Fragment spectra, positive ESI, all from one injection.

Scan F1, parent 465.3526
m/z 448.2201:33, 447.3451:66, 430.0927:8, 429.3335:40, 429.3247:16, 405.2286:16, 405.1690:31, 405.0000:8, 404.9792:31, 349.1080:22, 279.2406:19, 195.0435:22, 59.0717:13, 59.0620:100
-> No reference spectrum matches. Formula: undetermined. Mass differences fit H2O to 447.3451, 2 H2O to 429.3335. Observed at 1.0 min.

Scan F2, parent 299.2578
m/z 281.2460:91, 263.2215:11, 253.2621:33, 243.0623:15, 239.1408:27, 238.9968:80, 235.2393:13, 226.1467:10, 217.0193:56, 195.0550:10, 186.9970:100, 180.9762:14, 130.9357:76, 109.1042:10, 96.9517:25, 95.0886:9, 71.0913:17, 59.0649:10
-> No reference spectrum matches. Formula: undetermined. Observed at 1.1 min.

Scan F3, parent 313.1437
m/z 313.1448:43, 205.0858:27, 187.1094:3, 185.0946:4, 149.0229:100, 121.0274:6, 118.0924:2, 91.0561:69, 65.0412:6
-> Peaks explained: 205.0858 C12H13O3+, 149.0229 C8H5O3+. Likely Benzyl butyl phthalate, CCCCOC(=O)c1ccccc1C(=O)OCc1ccccc1 or a close isomer (C19H20O4, [M+H]+). Observed at 1.1 min.
Possible structures for C19H20O4 [M+H]+ (probability): Benzyl butyl phthalate, CCCCOC(=O)c1ccccc1C(=O)OCc1ccccc1: 0.45 | none of these: 0.55

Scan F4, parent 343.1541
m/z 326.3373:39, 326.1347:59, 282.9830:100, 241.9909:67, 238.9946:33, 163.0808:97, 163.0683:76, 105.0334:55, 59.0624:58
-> Tentative composition C20H23O5+. Observed at 1.1 min.

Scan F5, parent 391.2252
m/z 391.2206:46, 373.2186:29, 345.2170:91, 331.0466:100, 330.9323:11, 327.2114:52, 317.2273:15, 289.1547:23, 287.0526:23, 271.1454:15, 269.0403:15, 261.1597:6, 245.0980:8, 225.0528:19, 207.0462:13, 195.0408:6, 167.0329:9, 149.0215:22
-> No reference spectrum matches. Formula: undetermined. Mass differences fit H2O to 373.2186, CH2O2 + H2O to 327.2114, C2H2O3 to 317.2273. Observed at 1.1 min.

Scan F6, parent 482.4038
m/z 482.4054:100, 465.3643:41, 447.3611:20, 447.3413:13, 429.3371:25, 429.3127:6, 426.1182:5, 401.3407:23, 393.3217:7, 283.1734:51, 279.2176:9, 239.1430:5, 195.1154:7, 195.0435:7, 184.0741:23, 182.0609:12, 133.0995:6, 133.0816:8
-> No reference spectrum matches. Formula: undetermined. Observed at 1.1 min.

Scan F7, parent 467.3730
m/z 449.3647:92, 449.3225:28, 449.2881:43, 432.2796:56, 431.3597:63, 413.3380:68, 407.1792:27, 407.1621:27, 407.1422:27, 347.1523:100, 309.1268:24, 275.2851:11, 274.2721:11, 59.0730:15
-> Tentative composition C28H51O5+. This scan alone may not settle the call. Observed at 1.1 min.

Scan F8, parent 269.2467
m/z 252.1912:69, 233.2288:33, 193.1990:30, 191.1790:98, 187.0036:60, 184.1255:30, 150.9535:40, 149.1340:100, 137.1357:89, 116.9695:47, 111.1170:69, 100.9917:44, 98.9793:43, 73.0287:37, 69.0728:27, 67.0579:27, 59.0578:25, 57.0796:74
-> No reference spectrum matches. Formula: undetermined. Low-mass fragments fit 111.1170 C8H15+, 73.0287 C3H5O2+. Observed at 1.1 min.

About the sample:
Source: Homo sapiens
This injection: treatment: electroconvulsive therapy; method: QTOF positive mode; time: baseline before first ECT; material: blood plasma; clinical group: treatment-resistant depression
Title: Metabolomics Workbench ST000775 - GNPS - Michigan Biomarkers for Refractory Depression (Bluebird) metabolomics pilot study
Tags: Metabolomics Workbench, ST000775, MS analysis
Repository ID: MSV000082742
